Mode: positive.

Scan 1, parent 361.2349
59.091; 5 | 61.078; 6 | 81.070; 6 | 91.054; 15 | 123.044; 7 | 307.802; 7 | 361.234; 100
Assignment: Best ion formula, uncertain: C20H34NaO4+. Eluted at 467 s.
Assigned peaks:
- 81.070 = C6H9+
- 91.054 = C7H7+
- 123.044 = C7H7O2+
- 361.234 = C20H34NaO4+ (precursor)

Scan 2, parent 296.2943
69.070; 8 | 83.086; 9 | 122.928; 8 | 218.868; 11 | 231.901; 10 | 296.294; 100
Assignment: Best ion formula, uncertain: C19H38NO+. Eluted at 535 s.

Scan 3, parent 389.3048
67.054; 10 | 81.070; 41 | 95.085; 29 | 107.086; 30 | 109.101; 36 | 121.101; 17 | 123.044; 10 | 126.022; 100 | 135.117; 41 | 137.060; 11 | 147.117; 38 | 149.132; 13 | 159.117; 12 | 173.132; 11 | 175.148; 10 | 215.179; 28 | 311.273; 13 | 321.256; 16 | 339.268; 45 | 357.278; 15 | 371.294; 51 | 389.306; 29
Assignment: The ion is C25H41O3+. Class: Steroids and steroid derivatives. Eluted at 405 s.
Assigned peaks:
- 67.054 = C5H7+
- 81.070 = C6H9+
- 95.085 = C7H11+
- 107.086 = C8H11+
- 109.101 = C8H13+
- 121.101 = C9H13+
- 123.044 = C7H7O2+
- 135.117 = C10H15+
- 137.060 = C8H9O2+
- 147.117 = C11H15+
- 149.132 = C11H17+
- 159.117 = C12H15+
- 173.132 = C13H17+
- 175.148 = C13H19+
- 215.179 = C16H23+
- 311.273 = C23H35+
- 339.268 = C24H35O+
- 357.278 = C24H37O2+
- 371.294 = C25H39O2+
- 389.306 = C25H41O3+ (precursor)

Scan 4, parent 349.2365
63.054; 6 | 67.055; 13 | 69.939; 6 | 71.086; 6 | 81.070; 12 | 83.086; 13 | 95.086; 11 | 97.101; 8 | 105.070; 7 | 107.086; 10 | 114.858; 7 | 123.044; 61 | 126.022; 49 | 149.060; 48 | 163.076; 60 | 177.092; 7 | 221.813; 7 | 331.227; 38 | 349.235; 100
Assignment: Mass differences fit H2O to 331.227. Small ions: 123.044 C7H7O2+, 107.086 C8H11+, 105.070 C8H9+, 97.101 C7H13+, 95.086 C7H11+, 83.086 C6H11+, 81.070 C6H9+, 71.086 C5H11+, 67.055 C5H7+. Formula: undetermined. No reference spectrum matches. Eluted at 363 s.

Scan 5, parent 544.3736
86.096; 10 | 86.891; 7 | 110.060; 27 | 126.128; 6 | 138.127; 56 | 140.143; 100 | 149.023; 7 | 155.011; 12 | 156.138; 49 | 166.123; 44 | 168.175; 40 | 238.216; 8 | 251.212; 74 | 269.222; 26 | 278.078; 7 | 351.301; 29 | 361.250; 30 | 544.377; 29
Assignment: Ranked ion formulas (unconfirmed): C31H50N3O5+ (93% of fragment height); C27H56NNaO6P+ (91% of fragment height). Assuming C31H50N3O5+: assigned ions: 361.250 C21H33N2O3+, 351.301 C21H39N2O2+, 278.078 C12H12N3O5+, 269.222 C15H29N2O2+, 251.212 C15H27N2O+, 238.216 C15H28NO+, 168.175 C11H22N+, 166.123 C10H16NO+, 156.138 C9H18NO+, 149.023 C8H5O3+, 140.143 C9H18N+, 138.127 C9H16N+, 126.128 C8H16N+, 110.060 C6H8NO+, 86.096 C5H12N+. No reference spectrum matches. Eluted at 458 s.

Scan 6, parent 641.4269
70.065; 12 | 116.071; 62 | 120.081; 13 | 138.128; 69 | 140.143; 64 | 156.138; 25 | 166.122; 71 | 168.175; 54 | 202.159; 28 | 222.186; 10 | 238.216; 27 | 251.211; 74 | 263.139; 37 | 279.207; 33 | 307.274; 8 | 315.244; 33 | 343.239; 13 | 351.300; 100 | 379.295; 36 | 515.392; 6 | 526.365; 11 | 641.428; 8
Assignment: Best ion formula, uncertain: C36H57N4O6+. Eluted at 452 s.
Assigned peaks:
- 70.065 = C4H8N+
- 116.071 = C5H10NO2+
- 120.081 = C8H10N+
- 138.128 = C9H16N+
- 140.143 = C9H18N+
- 156.138 = C9H18NO+
- 166.122 = C10H16NO+
- 168.175 = C11H22N+
- 202.159 = C14H20N+
- 238.216 = C15H28NO+
- 251.211 = C15H27N2O+
- 263.139 = C14H19N2O3+
- 279.207 = C16H27N2O2+
- 307.274 = C19H35N2O+
- 315.244 = C20H31N2O+
- 343.239 = C21H31N2O2+
- 351.300 = C21H39N2O2+
- 379.295 = C22H39N2O3+
- 526.365 = C31H48N3O4+
- 641.428 = C36H57N4O6+ (precursor)

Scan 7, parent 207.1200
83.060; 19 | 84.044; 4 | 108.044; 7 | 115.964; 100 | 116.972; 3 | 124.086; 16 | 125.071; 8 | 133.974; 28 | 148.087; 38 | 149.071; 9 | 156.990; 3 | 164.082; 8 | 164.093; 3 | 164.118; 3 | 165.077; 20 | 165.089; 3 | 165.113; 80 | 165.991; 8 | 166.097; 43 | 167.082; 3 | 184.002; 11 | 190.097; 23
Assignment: Small ions: 125.071 C6H9N2O+, 124.086 C6H10N3+, 83.060 C4H7N2+. Formula: undetermined. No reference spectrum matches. Eluted at 703 s.

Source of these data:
Species: Mus musculus
MS platform: Q Exactive
Time: pre sleep deprivation
Strain: C57BL/6N
Treatment: MV
Extract: methanol-water (1:1)
Latitude and longitude as deposited: 42.06 N, 87.67 W
Material: stool
Method: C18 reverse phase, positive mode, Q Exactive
Sleep: sleep deprivation
Project: ONR Primary - Stool
Keywords: sleep, GNPS, ONR, Stool, Metabolomics
Repository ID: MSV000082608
